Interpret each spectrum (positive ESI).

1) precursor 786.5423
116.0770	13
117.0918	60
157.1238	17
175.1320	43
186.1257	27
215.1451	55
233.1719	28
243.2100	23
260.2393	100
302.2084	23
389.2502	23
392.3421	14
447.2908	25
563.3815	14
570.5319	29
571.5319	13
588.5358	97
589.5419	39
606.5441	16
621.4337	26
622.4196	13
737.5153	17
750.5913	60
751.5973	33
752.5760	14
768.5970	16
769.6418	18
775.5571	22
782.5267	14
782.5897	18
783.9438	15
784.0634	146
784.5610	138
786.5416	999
Tentative composition C46H77NO7P+. This scan alone may not settle the call. Eluted at 8.5 min.

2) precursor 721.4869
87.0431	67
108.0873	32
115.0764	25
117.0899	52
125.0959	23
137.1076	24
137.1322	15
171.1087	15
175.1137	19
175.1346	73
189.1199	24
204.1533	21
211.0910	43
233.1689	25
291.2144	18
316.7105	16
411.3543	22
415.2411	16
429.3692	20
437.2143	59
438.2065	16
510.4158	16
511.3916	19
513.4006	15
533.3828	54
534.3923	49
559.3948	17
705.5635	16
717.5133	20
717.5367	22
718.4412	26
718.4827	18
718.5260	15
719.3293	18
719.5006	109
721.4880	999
Tentative composition C39H70NaO10+. This scan alone may not settle the call. Eluted at 8.5 min.

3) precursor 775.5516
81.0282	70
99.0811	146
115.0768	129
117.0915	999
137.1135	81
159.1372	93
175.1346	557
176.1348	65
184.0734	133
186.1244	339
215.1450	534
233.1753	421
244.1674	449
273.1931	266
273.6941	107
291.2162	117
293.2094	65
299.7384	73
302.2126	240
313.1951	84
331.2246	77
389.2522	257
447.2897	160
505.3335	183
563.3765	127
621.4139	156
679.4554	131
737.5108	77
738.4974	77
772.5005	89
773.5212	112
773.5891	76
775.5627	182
By mass alone: 117.0915 C6H13O2+, 99.0811 C6H11O+. Formula: undetermined. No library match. Eluted at 8.5 min.

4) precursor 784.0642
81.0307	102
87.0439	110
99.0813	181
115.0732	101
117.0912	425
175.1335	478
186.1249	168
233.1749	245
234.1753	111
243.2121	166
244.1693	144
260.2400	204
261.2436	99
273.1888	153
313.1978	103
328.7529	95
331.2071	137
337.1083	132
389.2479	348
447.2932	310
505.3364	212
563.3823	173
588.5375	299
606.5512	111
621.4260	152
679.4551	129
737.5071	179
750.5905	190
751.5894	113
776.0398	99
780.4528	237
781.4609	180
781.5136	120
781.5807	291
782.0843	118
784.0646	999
By mass alone: 99.0813 C6H11O+, 87.0439 C4H7O2+. Formula: undetermined. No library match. Eluted at 8.5 min.

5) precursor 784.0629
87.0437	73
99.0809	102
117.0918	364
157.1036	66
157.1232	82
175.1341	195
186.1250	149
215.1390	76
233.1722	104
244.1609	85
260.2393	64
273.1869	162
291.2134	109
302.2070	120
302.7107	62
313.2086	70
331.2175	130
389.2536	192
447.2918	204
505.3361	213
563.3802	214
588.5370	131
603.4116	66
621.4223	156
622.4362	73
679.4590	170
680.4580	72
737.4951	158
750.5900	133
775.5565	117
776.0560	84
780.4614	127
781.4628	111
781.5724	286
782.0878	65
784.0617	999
By mass alone: 157.1232 C9H17O2+, 117.0918 C6H13O2+, 99.0809 C6H11O+, 87.0437 C4H7O2+. Formula: undetermined. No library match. Eluted at 8.6 min.

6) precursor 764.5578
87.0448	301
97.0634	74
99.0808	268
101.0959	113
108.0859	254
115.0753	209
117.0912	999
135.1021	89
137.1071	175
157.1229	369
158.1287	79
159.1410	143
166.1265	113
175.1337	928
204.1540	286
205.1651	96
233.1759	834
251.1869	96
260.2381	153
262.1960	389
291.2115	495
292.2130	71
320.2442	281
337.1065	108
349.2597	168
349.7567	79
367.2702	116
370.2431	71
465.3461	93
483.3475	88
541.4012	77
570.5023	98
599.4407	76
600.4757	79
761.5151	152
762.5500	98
Tentatively the lipid PC 36:4 (C44H80NO8P, [M+H-H2O]+). This scan alone may not settle the call. (p = 0.68). Eluted at 8.6 min.
Annotated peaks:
m/z 87.0448 C4H7O2+
m/z 99.0808 C6H11O+
m/z 101.0959 C6H13O+
m/z 115.0753 C6H11O2+
m/z 117.0912 C6H13O2+
m/z 135.1021 C6H15O3+
m/z 157.1229 C9H17O2+
m/z 175.1337 C9H19O3+
m/z 233.1759 C12H25O4+
m/z 260.2381 C18H30N+
m/z 291.2115 C22H27+
m/z 541.4012 C31H58O5P+

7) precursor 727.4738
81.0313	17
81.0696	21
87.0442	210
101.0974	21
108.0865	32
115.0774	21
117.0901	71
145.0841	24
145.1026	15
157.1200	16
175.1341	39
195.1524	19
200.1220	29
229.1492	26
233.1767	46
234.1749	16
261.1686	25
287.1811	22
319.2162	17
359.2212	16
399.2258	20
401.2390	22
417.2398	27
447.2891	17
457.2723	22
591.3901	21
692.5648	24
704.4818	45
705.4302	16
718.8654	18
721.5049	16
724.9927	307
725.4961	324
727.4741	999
By mass alone: 87.0442 C4H7O2+, 81.0696 C6H9+. Formula: undetermined. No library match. Eluted at 8.6 min.

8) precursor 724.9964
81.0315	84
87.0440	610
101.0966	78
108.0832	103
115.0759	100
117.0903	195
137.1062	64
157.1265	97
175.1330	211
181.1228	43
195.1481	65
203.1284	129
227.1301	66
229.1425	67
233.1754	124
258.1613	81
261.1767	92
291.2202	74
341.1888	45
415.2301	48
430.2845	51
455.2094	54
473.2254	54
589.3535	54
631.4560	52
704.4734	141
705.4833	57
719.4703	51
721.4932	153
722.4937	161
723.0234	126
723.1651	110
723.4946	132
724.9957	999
By mass alone: 115.0759 C6H11O2+, 101.0966 C6H13O+, 87.0440 C4H7O2+. Formula: undetermined. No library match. Eluted at 8.6 min.

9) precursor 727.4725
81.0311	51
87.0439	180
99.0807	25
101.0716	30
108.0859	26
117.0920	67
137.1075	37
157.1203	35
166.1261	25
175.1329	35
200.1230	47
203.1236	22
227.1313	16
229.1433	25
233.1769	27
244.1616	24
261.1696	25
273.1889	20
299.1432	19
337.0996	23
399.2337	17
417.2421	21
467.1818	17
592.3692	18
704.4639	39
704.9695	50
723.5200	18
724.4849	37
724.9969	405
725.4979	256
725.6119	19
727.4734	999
By mass alone: 137.1075 C8H13N2+, 117.0920 C6H13O2+, 101.0716 C4H9N2O+, 87.0439 C4H7O2+. Formula: undetermined. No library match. Eluted at 8.6 min.

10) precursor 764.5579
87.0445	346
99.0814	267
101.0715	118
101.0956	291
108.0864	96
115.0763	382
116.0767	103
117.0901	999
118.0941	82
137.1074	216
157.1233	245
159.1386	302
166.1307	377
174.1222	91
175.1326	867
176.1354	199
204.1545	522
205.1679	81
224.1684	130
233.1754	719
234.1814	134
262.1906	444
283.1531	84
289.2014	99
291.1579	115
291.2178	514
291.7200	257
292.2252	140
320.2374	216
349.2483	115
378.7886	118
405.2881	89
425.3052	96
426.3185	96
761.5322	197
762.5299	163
Tentative composition C44H79NO7P+. This scan alone may not settle the call. Eluted at 8.6 min.

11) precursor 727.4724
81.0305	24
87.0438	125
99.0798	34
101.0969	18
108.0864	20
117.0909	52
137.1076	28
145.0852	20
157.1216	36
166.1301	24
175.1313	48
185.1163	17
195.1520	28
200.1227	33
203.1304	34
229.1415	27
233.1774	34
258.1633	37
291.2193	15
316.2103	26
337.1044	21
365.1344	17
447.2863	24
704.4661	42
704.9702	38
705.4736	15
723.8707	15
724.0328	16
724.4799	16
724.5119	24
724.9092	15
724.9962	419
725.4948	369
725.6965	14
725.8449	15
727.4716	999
By mass alone: 137.1076 C8H13N2+, 87.0438 C4H7O2+. Formula: undetermined. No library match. Eluted at 8.6 min.

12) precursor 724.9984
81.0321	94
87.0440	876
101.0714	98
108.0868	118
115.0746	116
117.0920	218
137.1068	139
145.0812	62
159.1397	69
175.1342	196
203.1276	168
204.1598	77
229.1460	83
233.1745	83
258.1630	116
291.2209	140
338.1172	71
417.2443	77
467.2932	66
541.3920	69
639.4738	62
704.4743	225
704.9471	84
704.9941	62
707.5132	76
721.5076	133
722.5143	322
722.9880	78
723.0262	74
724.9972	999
By mass alone: 137.1068 C8H13N2+, 117.0920 C6H13O2+, 101.0714 C4H9N2O+, 87.0440 C4H7O2+. Formula: undetermined. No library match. Eluted at 8.6 min.

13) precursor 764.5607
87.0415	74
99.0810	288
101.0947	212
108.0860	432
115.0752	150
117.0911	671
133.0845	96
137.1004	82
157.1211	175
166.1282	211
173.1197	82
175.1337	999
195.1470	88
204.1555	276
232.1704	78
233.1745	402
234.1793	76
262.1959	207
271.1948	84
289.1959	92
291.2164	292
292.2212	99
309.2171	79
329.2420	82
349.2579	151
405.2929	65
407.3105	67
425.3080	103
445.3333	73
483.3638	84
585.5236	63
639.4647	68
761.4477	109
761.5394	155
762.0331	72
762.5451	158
Tentatively the lipid PC 36:4 (C44H80NO8P, [M+H-H2O]+). This scan alone may not settle the call. (p = 0.65). Eluted at 8.6 min.
Annotated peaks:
m/z 99.0810 C6H11O+
m/z 115.0752 C6H11O2+
m/z 117.0911 C6H13O2+
m/z 175.1337 C9H19O3+
m/z 232.1704 C15H22NO+
m/z 233.1745 C12H25O4+
m/z 289.1959 C22H25+
m/z 425.3080 C28H41O3+
m/z 445.3333 C28H45O4+
m/z 585.5236 C39H69O3+

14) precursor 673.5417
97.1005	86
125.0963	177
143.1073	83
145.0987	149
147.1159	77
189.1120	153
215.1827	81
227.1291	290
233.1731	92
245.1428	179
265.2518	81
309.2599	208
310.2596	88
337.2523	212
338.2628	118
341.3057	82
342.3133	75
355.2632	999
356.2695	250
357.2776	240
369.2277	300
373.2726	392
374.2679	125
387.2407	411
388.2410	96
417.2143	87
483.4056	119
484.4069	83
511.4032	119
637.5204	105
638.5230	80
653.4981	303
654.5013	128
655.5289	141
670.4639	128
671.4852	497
C42H73O6+; most likely C42H72O6 as [M+H]+. No structure assigned. This scan alone may not settle the call. (p = 0.91). Eluted at 8.6 min.
Annotated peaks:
m/z 97.1005 C7H13+
m/z 125.0963 C8H13O+
m/z 143.1073 C8H15O2+
m/z 189.1120 C9H17O4+
m/z 227.1291 C12H19O4+
m/z 265.2518 C18H33O+
m/z 309.2599 C23H33+
m/z 337.2523 C24H33O+
m/z 338.2628 C24H34O+•
m/z 341.3057 C21H41O3+
m/z 355.2632 C24H35O2+
m/z 357.2776 C24H37O2+
m/z 369.2277 C20H33O6+
m/z 373.2726 C24H37O3+
m/z 483.4056 C29H55O5+
m/z 511.4032 C30H55O6+
m/z 637.5204 C42H69O4+ (loss of 2 H2O)
m/z 655.5289 C42H71O5+ (loss of H2O)

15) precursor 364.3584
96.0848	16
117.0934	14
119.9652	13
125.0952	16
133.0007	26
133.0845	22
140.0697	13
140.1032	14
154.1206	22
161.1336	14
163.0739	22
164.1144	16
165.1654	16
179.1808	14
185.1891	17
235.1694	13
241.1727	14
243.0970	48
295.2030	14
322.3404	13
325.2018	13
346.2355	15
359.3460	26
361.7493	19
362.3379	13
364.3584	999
Tentative composition C24H46NO+. This scan alone may not settle the call. Eluted at 8.6 min.

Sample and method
Sample origin: Homo sapiens
MS platform: maXis
Preparation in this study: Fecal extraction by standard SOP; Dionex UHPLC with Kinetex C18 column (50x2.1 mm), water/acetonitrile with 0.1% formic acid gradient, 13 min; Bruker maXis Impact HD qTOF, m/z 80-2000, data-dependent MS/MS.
Material: feces
Title: Danone fermentation study
